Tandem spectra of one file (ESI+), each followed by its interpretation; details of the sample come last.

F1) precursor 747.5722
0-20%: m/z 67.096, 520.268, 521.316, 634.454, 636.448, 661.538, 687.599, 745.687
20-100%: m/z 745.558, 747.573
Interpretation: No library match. Formula: undetermined. Retention time: 12.5 min.

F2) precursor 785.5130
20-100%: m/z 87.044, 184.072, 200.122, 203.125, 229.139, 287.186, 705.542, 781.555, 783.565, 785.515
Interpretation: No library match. Formula: undetermined. Mass differences fit HPO3 to 705.542. Small ions: 87.044 C4H7O2+. Retention time: 10.5 min.

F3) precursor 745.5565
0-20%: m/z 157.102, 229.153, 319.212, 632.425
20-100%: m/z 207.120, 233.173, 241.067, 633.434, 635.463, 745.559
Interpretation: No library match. Formula: undetermined. Small ions: 157.102 C12H13+. Retention time: 12.8 min.

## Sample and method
Mass spectrometer: maXis
Run type: blank
Data set: CF Strains ASM Media
Accession: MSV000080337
